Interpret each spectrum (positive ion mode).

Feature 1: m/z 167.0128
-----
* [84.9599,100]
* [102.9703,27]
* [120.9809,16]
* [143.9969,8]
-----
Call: Reads as inorganic or metal-containing ion. (p = 0.80). Observed at 5.6 min.

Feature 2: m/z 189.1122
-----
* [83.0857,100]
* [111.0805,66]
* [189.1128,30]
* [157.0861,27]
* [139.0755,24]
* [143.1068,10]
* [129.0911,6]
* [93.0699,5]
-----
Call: Tentatively Suberic acid monomethyl ester, COC(=O)CCCCCCC(=O)O or a related isomer (C9H16O4, [M+H]+). (p = 0.51). Observed at 6.1 min.
Chance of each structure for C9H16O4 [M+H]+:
- Suberic acid monomethyl ester, COC(=O)CCCCCCC(=O)O: 0.35
- Azelaic acid, O=C(O)CCCCCCCC(=O)O: 0.10
- other: 0.55
Annotated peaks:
- 83.0857: C6H11+
- 93.0699: C7H9+
- 111.0805: C7H11O+
- 129.0911: C7H13O2+
- 139.0755: C8H11O2+
- 143.1068: C8H15O2+
- 157.0861: C8H13O3+
- 189.1128: precursor

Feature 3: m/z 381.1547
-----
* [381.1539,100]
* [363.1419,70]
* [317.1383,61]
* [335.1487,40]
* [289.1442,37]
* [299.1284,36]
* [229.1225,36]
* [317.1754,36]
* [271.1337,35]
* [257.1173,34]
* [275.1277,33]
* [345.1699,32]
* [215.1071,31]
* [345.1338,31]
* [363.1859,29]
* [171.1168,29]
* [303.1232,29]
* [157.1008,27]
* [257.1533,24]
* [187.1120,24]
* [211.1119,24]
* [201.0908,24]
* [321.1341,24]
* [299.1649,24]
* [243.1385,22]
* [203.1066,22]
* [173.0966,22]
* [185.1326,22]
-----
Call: C19H25O8+; most likely C19H24O8 as [M+H]+. No structure assigned. (p = 0.93). Observed at 5.5 min.
Annotated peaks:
- 157.1008: C12H13+
- 171.1168: C13H15+
- 173.0966: C12H13O+
- 185.1326: C14H17+
- 187.1120: C13H15O+
- 201.0908: C13H13O2+
- 203.1066: C13H15O2+
- 211.1119: C15H15O+
- 215.1071: C14H15O2+
- 229.1225: C15H17O2+
- 243.1385: C16H19O2+
- 257.1173: C16H17O3+
- 257.1533: C17H21O2+
- 271.1337: C17H19O3+
- 275.1277: C16H19O4+
- 289.1442: C17H21O4+
- 299.1284: C18H19O4+
- 303.1232: C17H19O5+
- 317.1383: C18H21O5+
- 321.1341: C17H21O6+
- 335.1487: C18H23O6+
- 345.1338: C19H21O6+
- 381.1539: precursor

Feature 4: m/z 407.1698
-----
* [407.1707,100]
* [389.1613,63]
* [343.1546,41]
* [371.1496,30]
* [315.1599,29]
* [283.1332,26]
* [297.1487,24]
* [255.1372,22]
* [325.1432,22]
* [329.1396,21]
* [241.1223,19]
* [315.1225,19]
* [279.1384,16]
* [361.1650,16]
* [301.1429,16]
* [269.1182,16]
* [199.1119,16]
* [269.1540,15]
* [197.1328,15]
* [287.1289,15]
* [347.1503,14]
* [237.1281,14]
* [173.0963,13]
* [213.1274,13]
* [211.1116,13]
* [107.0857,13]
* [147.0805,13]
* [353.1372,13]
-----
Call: C21H27O8+; most likely C21H26O8 as [M+H]+. No structure assigned. (p = 0.84). Observed at 5.4 min.
Annotated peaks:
- 107.0857: C8H11+
- 147.0805: C10H11O+
- 173.0963: C12H13O+
- 197.1328: C15H17+
- 199.1119: C14H15O+
- 211.1116: C15H15O+
- 213.1274: C15H17O+
- 237.1281: C17H17O+
- 241.1223: C16H17O2+
- 255.1372: C17H19O2+
- 269.1182: C17H17O3+
- 269.1540: C18H21O2+
- 279.1384: C19H19O2+
- 283.1332: C18H19O3+
- 287.1289: C17H19O4+
- 297.1487: C19H21O3+
- 301.1429: C18H21O4+
- 315.1225: C18H19O5+
- 315.1599: C19H23O4+
- 325.1432: C20H21O4+
- 343.1546: C20H23O5+
- 361.1650: C20H25O6+
- 371.1496: C21H23O6+
- 407.1707: precursor

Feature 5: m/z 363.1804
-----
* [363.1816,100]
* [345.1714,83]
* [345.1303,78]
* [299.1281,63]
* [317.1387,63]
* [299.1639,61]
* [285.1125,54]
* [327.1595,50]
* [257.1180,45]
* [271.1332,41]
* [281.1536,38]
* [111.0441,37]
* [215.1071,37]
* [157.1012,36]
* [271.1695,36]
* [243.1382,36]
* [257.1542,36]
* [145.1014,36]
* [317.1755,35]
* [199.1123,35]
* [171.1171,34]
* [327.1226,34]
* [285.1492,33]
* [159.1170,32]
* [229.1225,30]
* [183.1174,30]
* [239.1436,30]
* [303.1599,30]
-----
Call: C20H27O6+; most likely C20H26O6 as [M+H]+. No structure assigned. (p = 0.89). Observed at 5.9 min.
Annotated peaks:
- 111.0441: C6H7O2+
- 145.1014: C11H13+
- 157.1012: C12H13+
- 159.1170: C12H15+
- 171.1171: C13H15+
- 183.1174: C14H15+
- 199.1123: C14H15O+
- 215.1071: C14H15O2+
- 229.1225: C15H17O2+
- 239.1436: C17H19O+
- 243.1382: C16H19O2+
- 257.1180: C16H17O3+
- 257.1542: C17H21O2+
- 271.1332: C17H19O3+
- 271.1695: C18H23O2+
- 281.1536: C19H21O2+
- 285.1125: C17H17O4+
- 285.1492: C18H21O3+
- 299.1281: C18H19O4+
- 299.1639: C19H23O3+
- 303.1599: C18H23O4+
- 317.1387: C18H21O5+
- 317.1755: C19H25O4+
- 327.1595: C20H23O4+
- 363.1816: precursor

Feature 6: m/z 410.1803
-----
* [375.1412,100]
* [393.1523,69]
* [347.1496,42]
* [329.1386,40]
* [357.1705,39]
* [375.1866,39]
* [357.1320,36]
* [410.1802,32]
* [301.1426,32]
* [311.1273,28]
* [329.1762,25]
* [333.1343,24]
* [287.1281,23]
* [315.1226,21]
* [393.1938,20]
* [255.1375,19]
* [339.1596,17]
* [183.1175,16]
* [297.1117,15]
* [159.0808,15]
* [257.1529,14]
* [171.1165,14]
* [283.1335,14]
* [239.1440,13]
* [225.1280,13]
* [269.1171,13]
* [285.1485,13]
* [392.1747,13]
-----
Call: C20H28NO8+; most likely C20H24O8 as [M+NH4]+. No structure assigned. (p = 0.96). Observed at 5.8 min.
Annotated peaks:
- 159.0808: C11H11O+
- 171.1165: C13H15+
- 183.1175: C14H15+
- 225.1280: C16H17O+
- 239.1440: C17H19O+
- 255.1375: C17H19O2+
- 257.1529: C17H21O2+
- 269.1171: C17H17O3+
- 283.1335: C18H19O3+
- 285.1485: C18H21O3+
- 287.1281: C17H19O4+
- 297.1117: C18H17O4+
- 311.1273: C19H19O4+
- 315.1226: C18H19O5+
- 329.1386: C19H21O5+
- 333.1343: C18H21O6+
- 347.1496: C19H23O6+
- 410.1802: precursor

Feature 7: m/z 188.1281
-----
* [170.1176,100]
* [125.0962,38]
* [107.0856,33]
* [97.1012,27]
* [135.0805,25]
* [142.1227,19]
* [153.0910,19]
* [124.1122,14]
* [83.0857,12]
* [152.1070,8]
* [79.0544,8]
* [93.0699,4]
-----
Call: Tentatively 9-amino-9-oxononanoic acid, NC(=O)CCCCCCCC(=O)O (C9H17NO3, [M+H]+). Class: Fatty Acyls. (p = 0.53). Observed at 5.6 min.
Chance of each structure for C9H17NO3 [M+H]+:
- 9-amino-9-oxononanoic acid, NC(=O)CCCCCCCC(=O)O: 0.53
- 8-amino-7-oxononanoic acid, CC(N)C(=O)CCCCCC(=O)O: 0.07
- 8-amino-2-methyl-8-oxooctanoic acid, CC(CCCCCC(N)=O)C(=O)O: 0.05
- other: 0.35
Annotated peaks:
- 79.0544: C6H7+
- 83.0857: C6H11+
- 93.0699: C7H9+
- 97.1012: C7H13+
- 107.0856: C8H11+
- 124.1122: C8H14N+
- 125.0962: C8H13O+
- 135.0805: C9H11O+
- 142.1227: C8H16NO+
- 152.1070: C9H14NO+
- 153.0910: C9H13O2+
- 170.1176: C9H16NO2+

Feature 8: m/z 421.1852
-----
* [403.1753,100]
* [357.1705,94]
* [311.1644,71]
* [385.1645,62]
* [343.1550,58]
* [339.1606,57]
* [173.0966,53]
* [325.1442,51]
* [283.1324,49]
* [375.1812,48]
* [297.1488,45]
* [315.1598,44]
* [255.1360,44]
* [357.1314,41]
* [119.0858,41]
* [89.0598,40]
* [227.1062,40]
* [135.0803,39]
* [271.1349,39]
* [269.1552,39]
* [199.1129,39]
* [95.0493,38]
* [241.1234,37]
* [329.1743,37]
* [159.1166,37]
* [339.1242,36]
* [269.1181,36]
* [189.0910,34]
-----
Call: Ion formula probably C22H29O8+. (p = 0.79). Observed at 5.9 min.
Annotated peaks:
- 89.0598: C4H9O2+
- 95.0493: C6H7O+
- 119.0858: C9H11+
- 135.0803: C9H11O+
- 159.1166: C12H15+
- 173.0966: C12H13O+
- 189.0910: C12H13O2+
- 199.1129: C14H15O+
- 227.1062: C15H15O2+
- 241.1234: C16H17O2+
- 269.1181: C17H17O3+
- 283.1324: C18H19O3+
- 297.1488: C19H21O3+
- 311.1644: C20H23O3+
- 315.1598: C19H23O4+
- 325.1442: C20H21O4+
- 329.1743: C20H25O4+
- 343.1550: C20H23O5+
- 357.1705: C21H25O5+
- 375.1812: C21H27O6+
- 385.1645: C22H25O6+
- 403.1753: C22H27O7+

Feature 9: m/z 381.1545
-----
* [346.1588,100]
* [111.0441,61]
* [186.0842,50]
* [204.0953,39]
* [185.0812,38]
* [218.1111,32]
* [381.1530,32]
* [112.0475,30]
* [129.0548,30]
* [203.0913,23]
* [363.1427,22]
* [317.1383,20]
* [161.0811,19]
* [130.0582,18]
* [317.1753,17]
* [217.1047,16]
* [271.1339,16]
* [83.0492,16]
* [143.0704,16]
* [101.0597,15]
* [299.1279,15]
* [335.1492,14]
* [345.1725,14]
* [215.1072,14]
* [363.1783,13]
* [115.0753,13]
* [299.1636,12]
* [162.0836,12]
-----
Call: Ion formula probably C19H25O8+. Observed at 6.0 min.

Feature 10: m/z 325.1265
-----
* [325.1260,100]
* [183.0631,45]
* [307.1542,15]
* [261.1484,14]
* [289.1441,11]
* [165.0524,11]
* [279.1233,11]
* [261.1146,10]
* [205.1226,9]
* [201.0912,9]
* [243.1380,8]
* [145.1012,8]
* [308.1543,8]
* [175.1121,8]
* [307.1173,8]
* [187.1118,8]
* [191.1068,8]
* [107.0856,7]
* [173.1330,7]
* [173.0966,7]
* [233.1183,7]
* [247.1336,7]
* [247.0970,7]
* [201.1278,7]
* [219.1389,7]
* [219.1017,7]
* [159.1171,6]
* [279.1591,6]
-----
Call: C14H22NaO7+; most likely C14H22O7 as [M+Na]+. No structure assigned. (p = 0.76). Observed at 5.9 min.
Annotated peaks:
- 107.0856: C8H11+
- 145.1012: C11H13+
- 159.1171: C12H15+
- 165.0524: C7H10NaO3+
- 173.0966: C12H13O+
- 173.1330: C13H17+
- 175.1121: C12H15O+
- 183.0631: C7H12NaO4+
- 187.1118: C13H15O+
- 191.1068: C12H15O2+
- 201.0912: C13H13O2+
- 205.1226: C13H17O2+
- 219.1017: C13H15O3+
- 233.1183: C14H17O3+
- 247.0970: C14H15O4+
- 325.1260: precursor

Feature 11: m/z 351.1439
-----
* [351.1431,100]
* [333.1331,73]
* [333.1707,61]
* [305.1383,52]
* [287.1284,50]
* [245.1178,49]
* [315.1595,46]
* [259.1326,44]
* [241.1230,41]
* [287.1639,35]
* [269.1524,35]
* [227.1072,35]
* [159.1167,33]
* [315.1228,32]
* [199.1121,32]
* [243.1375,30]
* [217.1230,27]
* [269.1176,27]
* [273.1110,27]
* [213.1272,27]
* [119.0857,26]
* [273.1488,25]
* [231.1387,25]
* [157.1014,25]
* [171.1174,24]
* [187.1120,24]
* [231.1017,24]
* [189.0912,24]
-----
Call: C18H23O7+; most likely C18H22O7 as [M+H]+. No structure assigned. (p = 0.88). Observed at 5.7 min.
Annotated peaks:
- 119.0857: C9H11+
- 157.1014: C12H13+
- 159.1167: C12H15+
- 171.1174: C13H15+
- 187.1120: C13H15O+
- 189.0912: C12H13O2+
- 199.1121: C14H15O+
- 213.1272: C15H17O+
- 217.1230: C14H17O2+
- 227.1072: C15H15O2+
- 231.1017: C14H15O3+
- 231.1387: C15H19O2+
- 241.1230: C16H17O2+
- 243.1375: C16H19O2+
- 245.1178: C15H17O3+
- 259.1326: C16H19O3+
- 269.1176: C17H17O3+
- 273.1488: C17H21O3+
- 287.1284: C17H19O4+
- 305.1383: C17H21O5+
- 315.1228: C18H19O5+
- 333.1331: C18H21O6+
- 351.1431: precursor

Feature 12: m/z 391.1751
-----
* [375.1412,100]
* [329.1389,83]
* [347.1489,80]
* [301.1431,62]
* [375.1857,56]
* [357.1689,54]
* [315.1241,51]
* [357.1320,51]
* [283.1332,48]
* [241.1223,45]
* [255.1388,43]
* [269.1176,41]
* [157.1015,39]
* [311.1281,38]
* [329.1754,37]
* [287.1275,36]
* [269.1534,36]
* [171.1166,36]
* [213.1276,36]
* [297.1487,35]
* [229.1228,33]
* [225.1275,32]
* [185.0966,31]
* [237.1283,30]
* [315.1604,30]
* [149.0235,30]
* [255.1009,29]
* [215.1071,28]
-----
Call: Ion formula C21H27O7+; adduct and structure open. (p = 0.95). Observed at 5.7 min.
Annotated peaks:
- 149.0235: C8H5O3+
- 157.1015: C12H13+
- 171.1166: C13H15+
- 185.0966: C13H13O+
- 213.1276: C15H17O+
- 215.1071: C14H15O2+
- 225.1275: C16H17O+
- 229.1228: C15H17O2+
- 237.1283: C17H17O+
- 241.1223: C16H17O2+
- 255.1009: C16H15O3+
- 255.1388: C17H19O2+
- 269.1176: C17H17O3+
- 269.1534: C18H21O2+
- 283.1332: C18H19O3+
- 287.1275: C17H19O4+
- 297.1487: C19H21O3+
- 301.1431: C18H21O4+
- 311.1281: C19H19O4+
- 329.1389: C19H21O5+
- 329.1754: C20H25O4+
- 347.1489: C19H23O6+

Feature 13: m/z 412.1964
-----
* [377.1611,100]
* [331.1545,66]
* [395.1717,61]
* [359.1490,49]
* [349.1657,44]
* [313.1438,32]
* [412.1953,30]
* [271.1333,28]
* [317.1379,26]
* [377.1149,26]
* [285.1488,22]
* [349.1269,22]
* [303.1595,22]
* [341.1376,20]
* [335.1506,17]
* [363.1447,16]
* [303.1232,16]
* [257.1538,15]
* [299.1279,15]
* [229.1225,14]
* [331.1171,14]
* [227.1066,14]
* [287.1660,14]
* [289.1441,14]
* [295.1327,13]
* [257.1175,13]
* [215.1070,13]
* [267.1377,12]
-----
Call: C20H30NO8+; most likely C20H26O8 as [M+NH4]+. No structure assigned. (p = 0.96). Observed at 5.7 min.
Annotated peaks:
- 215.1070: C14H15O2+
- 229.1225: C15H17O2+
- 257.1538: C17H21O2+
- 267.1377: C18H19O2+
- 271.1333: C17H19O3+
- 285.1488: C18H21O3+
- 289.1441: C17H21O4+
- 295.1327: C19H19O3+
- 299.1279: C18H19O4+
- 303.1232: C17H19O5+
- 303.1595: C18H23O4+
- 313.1438: C19H21O4+
- 317.1379: C18H21O5+
- 331.1171: C18H19O6+
- 331.1545: C19H23O5+
- 349.1657: C19H25O6+
- 359.1490: C20H23O6+
- 363.1447: C19H23O7+
- 412.1953: precursor

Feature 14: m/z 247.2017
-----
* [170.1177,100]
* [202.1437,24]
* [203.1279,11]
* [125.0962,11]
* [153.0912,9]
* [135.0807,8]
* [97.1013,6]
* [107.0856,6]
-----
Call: Ion formula probably C12H27N2O3+. (p = 0.63). Observed at 5.6 min.
Annotated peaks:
- 97.1013: C7H13+
- 107.0856: C8H11+
- 125.0962: C8H13O+
- 135.0807: C9H11O+
- 170.1177: C9H16NO2+
- 202.1437: C10H20NO3+

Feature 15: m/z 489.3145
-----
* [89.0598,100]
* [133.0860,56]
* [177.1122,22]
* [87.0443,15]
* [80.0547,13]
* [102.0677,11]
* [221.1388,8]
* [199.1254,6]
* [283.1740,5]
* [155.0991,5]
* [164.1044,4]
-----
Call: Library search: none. No confident formula. By mass alone: 133.0860 C6H13O3+, 89.0598 C4H9O2+, 87.0443 C4H7O2+. Often a marker: 133.0860 (polyethylene glycol unit), 89.0598 (polyethylene glycol unit); isomers are possible. Observed at 5.5 min.

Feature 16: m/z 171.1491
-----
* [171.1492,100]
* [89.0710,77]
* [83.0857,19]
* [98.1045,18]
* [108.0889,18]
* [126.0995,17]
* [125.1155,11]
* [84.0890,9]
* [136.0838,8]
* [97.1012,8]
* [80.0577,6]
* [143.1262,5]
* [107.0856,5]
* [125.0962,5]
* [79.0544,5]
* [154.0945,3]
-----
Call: Ion formula probably C9H19N2O+. (p = 0.62). Observed at 5.6 min.
Annotated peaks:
- 79.0544: C6H7+
- 83.0857: C6H11+
- 89.0710: C3H9N2O+
- 97.1012: C7H13+
- 107.0856: C8H11+
- 125.0962: C8H13O+
- 171.1492: precursor

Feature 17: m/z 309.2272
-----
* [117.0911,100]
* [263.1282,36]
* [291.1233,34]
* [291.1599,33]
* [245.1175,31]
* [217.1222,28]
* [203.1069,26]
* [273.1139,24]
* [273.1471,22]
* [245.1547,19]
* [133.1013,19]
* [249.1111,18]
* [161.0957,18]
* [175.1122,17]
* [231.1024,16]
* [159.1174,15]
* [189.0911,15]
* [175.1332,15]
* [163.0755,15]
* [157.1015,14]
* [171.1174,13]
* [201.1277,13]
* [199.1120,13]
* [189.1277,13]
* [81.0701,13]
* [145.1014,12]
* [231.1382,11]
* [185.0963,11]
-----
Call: C15H33O6+; most likely C15H32O6 as [M+H]+. No structure assigned. Much of the strong signal is not assigned to this ion. Observed at 5.6 min.

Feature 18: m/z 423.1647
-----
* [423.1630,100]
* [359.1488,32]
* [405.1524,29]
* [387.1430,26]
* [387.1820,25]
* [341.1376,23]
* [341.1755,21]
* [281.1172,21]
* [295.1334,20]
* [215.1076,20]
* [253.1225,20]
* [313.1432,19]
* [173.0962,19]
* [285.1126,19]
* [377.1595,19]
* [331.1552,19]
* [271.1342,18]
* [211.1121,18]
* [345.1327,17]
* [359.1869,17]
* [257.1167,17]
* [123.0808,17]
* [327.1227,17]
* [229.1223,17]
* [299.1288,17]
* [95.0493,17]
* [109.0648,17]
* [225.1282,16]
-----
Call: C21H27O9+; most likely C21H26O9 as [M+H]+. No structure assigned. (p = 0.86). Observed at 5.7 min.
Annotated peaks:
- 95.0493: C6H7O+
- 109.0648: C7H9O+
- 123.0808: C8H11O+
- 173.0962: C12H13O+
- 211.1121: C15H15O+
- 215.1076: C14H15O2+
- 225.1282: C16H17O+
- 229.1223: C15H17O2+
- 253.1225: C17H17O2+
- 257.1167: C16H17O3+
- 281.1172: C18H17O3+
- 285.1126: C17H17O4+
- 295.1334: C19H19O3+
- 299.1288: C18H19O4+
- 313.1432: C19H21O4+
- 327.1227: C19H19O5+
- 331.1552: C19H23O5+
- 341.1376: C20H21O5+
- 345.1327: C19H21O6+
- 359.1488: C20H23O6+
- 377.1595: C20H25O7+
- 387.1430: C21H23O7+
- 423.1630: precursor

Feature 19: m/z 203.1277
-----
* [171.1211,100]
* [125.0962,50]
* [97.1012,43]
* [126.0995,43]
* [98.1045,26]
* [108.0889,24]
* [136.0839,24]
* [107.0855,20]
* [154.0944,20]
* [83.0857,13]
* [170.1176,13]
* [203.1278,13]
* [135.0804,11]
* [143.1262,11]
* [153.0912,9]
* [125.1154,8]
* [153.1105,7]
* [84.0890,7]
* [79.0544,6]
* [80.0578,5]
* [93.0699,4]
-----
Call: Ion formula C10H19O4+; adduct and structure open. Much of the strong signal is not assigned to this ion. Observed at 5.6 min.

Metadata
Source given for the study: environmental samples
MS platform: Q Exactive
Method: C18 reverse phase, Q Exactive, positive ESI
Extract: solid phase extraction (PPL), methanol
Material: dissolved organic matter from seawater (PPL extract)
Study: Lab ETNP 2017 and 2018
Accession: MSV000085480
